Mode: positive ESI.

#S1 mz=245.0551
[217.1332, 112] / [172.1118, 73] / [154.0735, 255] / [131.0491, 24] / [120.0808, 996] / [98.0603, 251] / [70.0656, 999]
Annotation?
Small ions: 120.0808 C8H10N+, 98.0603 C5H8NO+, 70.0656 C4H8N+. No formula scored well. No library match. It comes off at 2.1 min.

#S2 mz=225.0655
[225.0653, 999] "C13H9N2O2+ precursor" / [207.0549, 408] "C13H7N2O+ (loss of H2O)" / [197.0706, 18] "C12H9N2O+ (loss of CO)" / [179.0600, 159] "C12H7N2+ (loss of CH2O2)"
Which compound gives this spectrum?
Likely phenazine-1-carboxylic acid, O=C(O)c1cccc2nc3ccccc3nc12 (C13H8N2O2, [M+H]+). (p = 0.90). It comes off at 1.5 min.
Chance of each structure for C13H8N2O2 [M+H]+: phenazine-1-carboxylic acid, O=C(O)c1cccc2nc3ccccc3nc12, p=0.90 | not listed, p=0.10

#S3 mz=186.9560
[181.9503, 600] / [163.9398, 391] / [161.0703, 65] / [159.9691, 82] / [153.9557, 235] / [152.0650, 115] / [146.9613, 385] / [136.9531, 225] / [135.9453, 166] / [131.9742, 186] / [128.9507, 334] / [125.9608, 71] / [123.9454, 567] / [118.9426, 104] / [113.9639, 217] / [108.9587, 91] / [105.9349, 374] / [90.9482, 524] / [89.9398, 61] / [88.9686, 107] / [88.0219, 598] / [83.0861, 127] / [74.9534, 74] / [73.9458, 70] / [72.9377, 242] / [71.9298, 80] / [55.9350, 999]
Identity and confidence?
Reads as inorganic or metal-containing ion. (p = 0.80). It comes off at 1.7 min.

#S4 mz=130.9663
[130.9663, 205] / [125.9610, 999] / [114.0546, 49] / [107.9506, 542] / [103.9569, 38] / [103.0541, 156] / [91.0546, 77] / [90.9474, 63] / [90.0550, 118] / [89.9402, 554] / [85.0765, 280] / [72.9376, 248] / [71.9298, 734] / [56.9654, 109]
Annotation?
Reads as inorganic or metal-containing ion. (p = 0.80). It comes off at 1.5 min.

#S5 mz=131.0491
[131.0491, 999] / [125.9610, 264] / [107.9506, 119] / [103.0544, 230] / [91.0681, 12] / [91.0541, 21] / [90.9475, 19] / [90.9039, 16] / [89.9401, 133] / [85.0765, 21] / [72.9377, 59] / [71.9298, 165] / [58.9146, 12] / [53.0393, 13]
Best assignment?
Tentatively Cinnamic acid, O=C(O)C=Cc1ccccc1 (C9H8O2, [M+H-H2O]+). It comes off at 1.9 min.

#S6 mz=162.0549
[162.0547, 999] "C9H8NO2+ precursor" / [144.0441, 105] "C9H6NO+ (loss of H2O)" / [139.1604, 17] / [138.9863, 95] / [138.0557, 21] / [134.0679, 51] / [120.0445, 273] "C7H6NO+ (loss of C2H2O)" / [118.0651, 150] "C8H8N+ (loss of CO2)" / [115.9700, 52] / [72.0448, 29]
Identity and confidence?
C9H8NO2+; most likely C9H7NO2 as [M+H]+. No structure assigned. (p = 0.80). It comes off at 2.2 min.

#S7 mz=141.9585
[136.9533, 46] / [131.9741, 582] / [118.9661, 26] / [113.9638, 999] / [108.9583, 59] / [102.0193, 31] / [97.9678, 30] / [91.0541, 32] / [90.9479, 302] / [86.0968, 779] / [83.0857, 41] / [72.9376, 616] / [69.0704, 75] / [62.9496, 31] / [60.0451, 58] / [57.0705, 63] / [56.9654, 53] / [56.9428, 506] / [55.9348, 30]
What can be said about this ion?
Reads as inorganic or metal-containing ion. (p = 0.80). It comes off at 1.9 min.

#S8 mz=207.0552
[207.0549, 179] "C13H7N2O+ precursor" / [197.0706, 214] / [179.0602, 999] "C12H7N2+ (loss of CO)"
Which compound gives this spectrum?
Tentatively phenazine-1-carboxylic acid, O=C(O)c1cccc2nc3ccccc3nc12 (C13H8N2O2, [M+H-H2O]+). (p = 0.57). It comes off at 1.6 min.
Chance of each structure for C13H8N2O2 [M+H-H2O]+: phenazine-1-carboxylic acid, O=C(O)c1cccc2nc3ccccc3nc12, p=0.57 | not listed, p=0.43

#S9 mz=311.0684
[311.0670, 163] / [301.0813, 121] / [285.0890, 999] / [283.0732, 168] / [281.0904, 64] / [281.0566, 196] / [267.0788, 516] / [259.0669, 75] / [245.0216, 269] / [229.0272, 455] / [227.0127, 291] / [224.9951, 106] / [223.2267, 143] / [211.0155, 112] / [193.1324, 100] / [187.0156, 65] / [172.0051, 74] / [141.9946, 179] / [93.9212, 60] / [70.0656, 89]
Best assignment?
Probably not a sample metabolite as such: iron adduct ion, FeC12H19N2O4+. (p = 0.78). It comes off at 1.6 min.

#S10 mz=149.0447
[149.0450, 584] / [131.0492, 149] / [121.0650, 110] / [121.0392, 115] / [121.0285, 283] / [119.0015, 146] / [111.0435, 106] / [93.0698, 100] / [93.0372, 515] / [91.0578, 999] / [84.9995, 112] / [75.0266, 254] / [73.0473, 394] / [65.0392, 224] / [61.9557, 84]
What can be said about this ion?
No formula scored well. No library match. It comes off at 1.8 min.

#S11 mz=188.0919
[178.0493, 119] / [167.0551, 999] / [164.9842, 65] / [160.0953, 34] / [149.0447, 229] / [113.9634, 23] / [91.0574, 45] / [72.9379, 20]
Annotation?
Reads as siloxane background ion. (p = 0.95). It comes off at 1.7 min.

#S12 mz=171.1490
[171.1490, 842] "C9H19N2O+ precursor" / [161.0712, 76] / [143.0603, 111] / [143.0488, 29] / [115.0540, 33] / [89.0713, 999] "C3H9N2O+ (loss of C6H10)" / [83.0860, 234] "C6H11+ (loss of C3H8N2O)" / [72.0449, 839] "C3H6NO+ (loss of C6H13N)" / [55.0549, 115] "C4H7+ (loss of C5H12N2O)"
Annotation?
C9H19N2O+; most likely C9H18N2O as [M+H]+. No structure assigned. (p = 0.89). It comes off at 2.3 min.
Chance of each structure for C9H18N2O [M+H]+: 3-Cyclohexyl-1,1-dimethylurea, CN(C)C(=O)NC1CCCCC1, p=0.28 | not listed, p=0.72

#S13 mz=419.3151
[364.1346, 45] / [303.3224, 55] / [221.9402, 66] / [221.9186, 84] / [157.8822, 56] / [149.0234, 915] "C8H5O3+" / [85.1016, 447] "C6H13+" / [71.0861, 999] "C5H11+" / [57.9246, 41] / [57.0705, 571] "C4H9+"
Which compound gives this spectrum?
C26H43O4+; most likely C26H42O4 as [M+H]+. No structure assigned. (p = 0.97). It comes off at 2.0 min.
Chance of each structure for C26H42O4 [M+H]+: Diisononyl phthalate, CC(C)CCCCCCOC(=O)c1ccccc1C(=O)OCCCCCCC(C)C, p=0.30 | Bis(3,5,5-trimethylhexyl) phthalate, CC(CCOC(=O)c1ccccc1C(=O)OCCC(C)CC(C)(C)C)CC(C)(C)C, p=0.05 | bis(2,4-dimethylheptyl) benzene-1,2-dicarboxylate, CCCC(C)CC(C)COC(=O)c1ccccc1C(=O)OCC(C)CC(C)CCC, p=0.03 | not listed, p=0.62

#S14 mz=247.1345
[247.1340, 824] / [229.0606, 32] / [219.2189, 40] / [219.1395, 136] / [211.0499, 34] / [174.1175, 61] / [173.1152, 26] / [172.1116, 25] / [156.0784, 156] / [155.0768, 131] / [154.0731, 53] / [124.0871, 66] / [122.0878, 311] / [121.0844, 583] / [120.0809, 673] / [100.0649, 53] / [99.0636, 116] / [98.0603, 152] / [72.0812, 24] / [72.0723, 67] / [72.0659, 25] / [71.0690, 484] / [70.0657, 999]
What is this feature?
Precursor loses CO to 219.1395. Small ions: 124.0871 C6H10N3+, 70.0657 C4H8N+. No formula scored well. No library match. It comes off at 2.0 min.

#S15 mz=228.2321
[228.2321, 999] "C14H30NO+ precursor" / [200.0547, 34] / [123.9844, 21] / [116.1072, 38] "C6H14NO+ (loss of C8H16)" / [72.0452, 22] "C3H6NO+ (loss of C11H24)" / [69.0705, 22] "C5H9+ (loss of C9H21NO)" / [64.9927, 19] / [64.9336, 23] / [57.0705, 32] "C4H9+ (loss of C10H21NO)"
Annotation?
Tentatively Tetradecanamide, CCCCCCCCCCCCCC(N)=O or a related isomer (C14H29NO, [M+H]+). (p = 0.53). It comes off at 2.1 min.
Chance of each structure for C14H29NO [M+H]+: Tetradecanamide, CCCCCCCCCCCCCC(N)=O, p=0.53 | NN-Dimethyllauramide, CCCCCCCCCCCC(=O)N(C)C, p=0.09 | CC(=O)NCCCCCCCCCC(C)C (in silico), p=0.04 | not listed, p=0.34

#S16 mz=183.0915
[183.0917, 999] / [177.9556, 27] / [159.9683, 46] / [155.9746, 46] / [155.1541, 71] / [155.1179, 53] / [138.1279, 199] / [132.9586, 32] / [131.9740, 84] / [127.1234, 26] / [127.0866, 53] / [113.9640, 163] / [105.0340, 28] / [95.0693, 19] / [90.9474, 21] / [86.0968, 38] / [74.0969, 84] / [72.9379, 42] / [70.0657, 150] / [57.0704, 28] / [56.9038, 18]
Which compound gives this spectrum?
Small ions: 86.0968 C5H12N+, 74.0969 C4H12N+. No formula scored well. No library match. It comes off at 1.6 min.

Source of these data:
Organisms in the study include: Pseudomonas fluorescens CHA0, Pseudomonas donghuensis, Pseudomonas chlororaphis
Acquired on: Q Exactive HF
Preparation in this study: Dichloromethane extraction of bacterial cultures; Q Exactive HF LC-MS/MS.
Run details: extract: dichloromethane
Title: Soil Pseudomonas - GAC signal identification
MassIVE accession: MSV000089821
